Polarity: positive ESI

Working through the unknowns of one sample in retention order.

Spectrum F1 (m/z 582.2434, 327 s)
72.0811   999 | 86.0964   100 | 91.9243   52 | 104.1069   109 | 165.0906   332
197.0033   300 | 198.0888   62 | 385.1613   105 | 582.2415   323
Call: Low-mass fragments fit 104.1069 C5H14NO+, 86.0964 C5H12N+, 72.0811 C4H10N+.

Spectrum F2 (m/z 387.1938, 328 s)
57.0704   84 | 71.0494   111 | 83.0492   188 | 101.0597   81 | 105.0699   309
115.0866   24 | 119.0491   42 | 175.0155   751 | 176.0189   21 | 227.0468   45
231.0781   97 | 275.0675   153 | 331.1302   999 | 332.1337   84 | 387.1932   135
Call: Neutral losses: C4H8 to 331.1302. Low-mass fragments fit 105.0699 C8H9+, 101.0597 C5H9O2+, 83.0492 C5H7O+, 71.0494 C4H7O+, 57.0704 C4H9+.

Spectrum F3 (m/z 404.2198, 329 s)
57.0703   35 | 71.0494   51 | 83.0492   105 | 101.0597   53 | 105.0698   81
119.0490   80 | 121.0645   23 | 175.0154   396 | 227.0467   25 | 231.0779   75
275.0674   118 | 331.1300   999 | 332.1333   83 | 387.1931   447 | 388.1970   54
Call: Reads as metal adduct ion.

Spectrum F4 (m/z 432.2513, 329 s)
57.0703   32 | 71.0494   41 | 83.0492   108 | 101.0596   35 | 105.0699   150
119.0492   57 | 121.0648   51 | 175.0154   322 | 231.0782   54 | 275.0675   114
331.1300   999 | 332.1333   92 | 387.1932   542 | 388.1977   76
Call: Candidate ion formulas, none certain: C21H39NO6P+, score 0.14. Neutral losses: C2H7N to 387.1932. Low-mass fragments fit 121.0648 C8H9O+, 105.0699 C8H9+, 83.0492 C5H7O+.

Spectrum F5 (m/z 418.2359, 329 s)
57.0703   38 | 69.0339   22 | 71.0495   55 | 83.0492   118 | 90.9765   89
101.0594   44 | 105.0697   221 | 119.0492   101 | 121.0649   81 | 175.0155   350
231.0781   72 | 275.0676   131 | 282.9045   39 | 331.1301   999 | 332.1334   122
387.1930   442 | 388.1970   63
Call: Candidate ion formulas, none certain: C20H37NO6P+, score 0.42. Neutral losses: CH5N to 387.1930. Low-mass fragments fit 121.0649 C8H9O+, 105.0697 C8H9+, 83.0492 C5H7O+, 71.0495 C4H7O+.

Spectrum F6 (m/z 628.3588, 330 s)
86.0965   186 "C5H12N+" | 104.1070   999 "C5H14NO+" | 146.9816   136 "C2H5NaO4P+" | 427.2828   57 | 445.2930   41
551.2778   104 | 569.2854   213 "C27H47NaO9P+ (C3H9N lost)" | 570.2869   41 | 628.3587   44 "C30H56NNaO9P+ (precursor)"
Call: Tentatively the lipid PC 22:2;O (C30H56NO9P, [M+Na]+).

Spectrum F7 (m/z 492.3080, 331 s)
60.0812   47 "C3H10N+" | 86.0965   202 "C5H12N+" | 104.1069   831 "C5H14NO+" | 124.9998   62 "C2H6O4P+" | 146.9815   30
184.0733   999 "C5H15NO4P+" | 185.0764   24 | 474.2971   46 "C24H45NO6P+ (H2O lost)" | 492.3082   116 "C24H47NO7P+ (precursor)"
Call: Tentatively the lipid LPC 16:2 (C24H46NO7P, [M+H]+).

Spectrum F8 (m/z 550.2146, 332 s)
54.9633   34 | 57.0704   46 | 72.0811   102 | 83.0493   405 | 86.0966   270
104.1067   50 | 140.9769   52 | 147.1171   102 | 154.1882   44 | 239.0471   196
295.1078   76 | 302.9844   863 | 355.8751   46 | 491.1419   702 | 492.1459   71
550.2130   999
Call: Neutral losses: C3H9N to 491.1419. Low-mass fragments fit 147.1171 C11H15+, 104.1067 C5H14NO+, 86.0966 C5H12N+, 83.0493 C5H7O+, 72.0811 C4H10N+, 57.0704 C4H9+. Possible markers: 86.0966 (leucine or isoleucine immonium).

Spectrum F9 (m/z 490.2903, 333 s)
57.0340   21 | 57.0703   114 "C4H9+" | 71.0858   81 "C5H11+" | 81.0701   44 "C6H9+" | 85.1013   49 "C6H13+"
86.0965   332 "C5H12N+" | 95.0852   79 "C7H11+" | 104.1068   80 "C5H14NO+" | 109.1014   40 | 146.9817   999 "C2H5NaO4P+"
184.0732   21 | 229.2149   35 | 285.2419   523 "C17H33O3+" | 286.2445   20 | 431.2170   581 "C19H37NaO7P+ (C3H9N lost)"
432.2221   48 | 490.2913   230 "C22H46NNaO7P+ (precursor)"
Call: Tentatively the lipid LPC 14:0 (C22H46NO7P, [M+Na]+).

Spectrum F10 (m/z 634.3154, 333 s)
67.0547   140 "C5H7+" | 76.0217   684 "C2H6NS+" | 79.0545   125 "C6H7+" | 81.0700   135 "C6H9+" | 91.0541   226 "C7H7+"
93.0698   141 "C7H9+" | 95.0854   103 "C7H11+" | 105.0699   112 "C8H9+" | 107.0855   92 "C8H11+" | 116.0164   228 "C4H6NOS+"
117.0699   181 "C9H9+" | 119.0856   132 "C9H11+" | 121.1011   51 "C9H13+" | 129.0699   116 "C10H9+" | 130.0500   116 "C5H8NO3+"
131.0856   158 "C10H11+" | 143.0861   56 "C11H11+" | 144.0112   244 "C5H6NO2S+" | 145.1013   59 "C11H13+" | 157.1013   106 "C12H13+"
159.1166   50 "C12H15+" | 162.0219   999 "C5H8NO3S+" | 179.0483   891 | 233.0591   152 | 308.0904   93
402.2462   50 "C24H36NO2S+" | 447.3454   58 | 505.2721   57 "C27H41N2O5S+ (C5H7NO3 lost)"
Call: [M+H]+ of C32H47N3O8S; a weak lead is CCCCCCCCCC=CC=CC=C(C=CC=CC=CC(=O)O)NC(CCC(=O)NC(CS)C(=O)NCC(=O)O)C(=O)O or something close to it. Class: Carboxylic acids and derivatives.
Ranked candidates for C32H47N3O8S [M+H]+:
  CCCCCCC(CCC=CC=CC=CC=CC=CC=CC(=O)O)NC(CCC(=O)NC(CS)C(=O)NCC(=O)O)C(=O)O: 0.07
  CCCCCCCCCC=CC=CC=C(C=CC=CC=CC(=O)O)NC(CCC(=O)NC(CS)C(=O)NCC(=O)O)C(=O)O: 0.06
  CCCCCCC(CCC=CC=CC=CC=CC=CC=CC(=O)O)N(CC(=O)O)C(=O)C(CS)NC(=O)CCC(N)C(=O)O: 0.05
  CCCCCCCCCC=CC=CC=C(C=CC=CC=CC(=O)O)N(CC(=O)O)C(=O)C(CS)NC(=O)CCC(N)C(=O)O: 0.03
  other: 0.79

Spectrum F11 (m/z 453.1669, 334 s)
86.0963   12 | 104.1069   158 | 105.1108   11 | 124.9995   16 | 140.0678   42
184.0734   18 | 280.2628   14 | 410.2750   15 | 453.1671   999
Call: Candidate ion formulas, none certain: C19H30N2NaO7S+, score 0.17. Low-mass fragments fit 104.1069 C5H14NO+, 86.0963 C5H12N+. Possible markers: 104.1069 (choline).

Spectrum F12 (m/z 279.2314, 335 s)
57.0703   108 "C4H9+" | 67.0544   535 "C5H7+" | 71.0858   628 "C5H11+" | 80.9480   866 | 81.0700   999 "C6H9+ (C12H22O2 lost)"
83.0855   122 "C6H11+ (C12H20O2 lost)" | 85.1013   355 "C6H13+ (C12H18O2 lost)" | 91.0543   102 "C7H7+ (C11H24O2 lost)" | 93.0698   148 "C7H9+ (C11H22O2 lost)" | 95.0857   962 "C7H11+ (C11H20O2 lost)"
99.0804   366 "C6H11O+ (C12H20O lost)" | 107.0857   129 "C8H11+ (C10H20O2 lost)" | 109.1012   364 "C8H13+ (C10H18O2 lost)" | 113.0962   438 "C7H13O+ (C11H18O lost)" | 121.1019   132 "C9H13+ (C9H18O2 lost)"
123.1165   157 "C9H15+ (C9H16O2 lost)" | 124.0868   580 | 133.1011   125 "C10H13+ (C8H18O2 lost)" | 147.1164   123 "C11H15+ (C7H16O2 lost)" | 149.0234   173
156.0113   350 | 159.1169   116 | 204.0437   855 | 219.0577   108 | 234.1846   148
261.2207   135 "C18H29O+ (H2O lost)" | 262.1808   609 | 279.2317   764 "C18H31O2+ (precursor)"
Call: Ion formula probably C18H31O2+.

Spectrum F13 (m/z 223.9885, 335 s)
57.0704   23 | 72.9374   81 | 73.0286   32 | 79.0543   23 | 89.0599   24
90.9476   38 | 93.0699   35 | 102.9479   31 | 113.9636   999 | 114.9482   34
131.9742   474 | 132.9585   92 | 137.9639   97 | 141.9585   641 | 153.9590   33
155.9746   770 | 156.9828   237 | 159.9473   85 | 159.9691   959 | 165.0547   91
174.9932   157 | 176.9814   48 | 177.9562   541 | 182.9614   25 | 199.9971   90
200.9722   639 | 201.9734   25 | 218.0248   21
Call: Reads as inorganic or metal-containing ion.

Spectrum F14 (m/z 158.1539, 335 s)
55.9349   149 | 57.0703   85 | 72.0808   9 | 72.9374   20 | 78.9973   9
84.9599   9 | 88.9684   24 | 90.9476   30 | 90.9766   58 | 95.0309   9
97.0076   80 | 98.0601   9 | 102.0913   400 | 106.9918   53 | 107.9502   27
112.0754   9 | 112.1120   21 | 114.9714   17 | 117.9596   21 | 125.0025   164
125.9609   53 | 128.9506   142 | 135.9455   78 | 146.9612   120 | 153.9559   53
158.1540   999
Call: Likely formula C9H19NO ([M+H]+, ion C9H20NO+).

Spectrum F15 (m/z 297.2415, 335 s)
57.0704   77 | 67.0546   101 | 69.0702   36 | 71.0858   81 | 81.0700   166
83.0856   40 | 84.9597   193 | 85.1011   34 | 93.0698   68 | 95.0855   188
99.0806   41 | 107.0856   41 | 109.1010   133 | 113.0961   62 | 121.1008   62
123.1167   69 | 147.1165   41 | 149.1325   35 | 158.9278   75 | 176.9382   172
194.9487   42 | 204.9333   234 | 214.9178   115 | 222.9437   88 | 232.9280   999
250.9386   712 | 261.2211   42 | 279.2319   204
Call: The ion is C18H33O3+. Much of the strong signal is not assigned to this ion.

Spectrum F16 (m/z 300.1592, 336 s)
55.9393   13 | 57.0706   16 | 60.0560   13 | 70.0656   15 | 89.0597   34
109.1011   34 "C8H13+ (C10H9NO3 lost)" | 175.1193   24 | 204.9346   18 | 222.9407   16 | 226.1231   140 "C15H16NO+ (C3H6O2 lost)"
239.1295   120 "C16H17NO+•" | 240.1385   33 "C16H18NO+ (C2H4O2 lost)" | 254.1539   506 "C17H20NO+ (CH2O2 lost)" | 255.1570   39 | 256.0972   112 "C15H14NO3+ (C3H8 lost)"
272.1270   19 | 284.1259   59 | 285.1354   173 "C17H19NO3+•" | 300.1588   999 "C18H22NO3+ (precursor)"
Call: Ion formula probably C18H22NO3+. A better scan would help confirm this.

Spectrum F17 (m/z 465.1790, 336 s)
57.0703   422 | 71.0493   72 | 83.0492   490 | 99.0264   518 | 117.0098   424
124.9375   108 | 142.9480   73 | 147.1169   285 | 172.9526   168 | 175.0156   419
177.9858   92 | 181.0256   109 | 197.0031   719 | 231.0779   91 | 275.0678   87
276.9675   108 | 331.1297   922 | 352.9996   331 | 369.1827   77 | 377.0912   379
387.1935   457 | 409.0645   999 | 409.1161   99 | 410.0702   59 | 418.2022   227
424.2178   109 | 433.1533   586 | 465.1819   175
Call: Ion formula probably C20H35O8P2+. Another ion of the same compound would help confirm this.

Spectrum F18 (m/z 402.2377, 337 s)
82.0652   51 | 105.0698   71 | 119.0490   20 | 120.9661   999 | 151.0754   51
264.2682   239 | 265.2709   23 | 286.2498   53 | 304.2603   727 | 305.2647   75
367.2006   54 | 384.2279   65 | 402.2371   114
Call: The ion is C18H38NNaO5P+.

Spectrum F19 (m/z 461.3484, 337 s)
60.0560   492 | 67.0545   24 | 70.0654   504 "C4H8N+" | 72.0813   22 | 81.0700   31
91.0545   22 | 93.0702   24 | 95.0852   29 | 105.0698   29 | 107.0857   30
112.0866   131 "C5H10N3+" | 114.1026   24 | 116.0706   357 "C5H10NO2+" | 119.0855   483 "C9H11+" | 120.0885   32
130.0973   169 "C5H12N3O+" | 135.0807   101 "C9H11O+" | 157.1084   25 | 158.0925   873 "C6H12N3O2+" | 159.0956   20
175.1190   800 "C6H15N4O2+" | 249.7741   21 | 281.1356   24 | 282.1930   19 | 309.6776   21
346.2865   33 | 444.3201   33 | 461.3485   999 "C26H45N4O3+ (precursor)"
Call: Likely formula C26H44N4O3 ([M+H]+, ion C26H45N4O3+). Class: Carboxylic acids and derivatives.
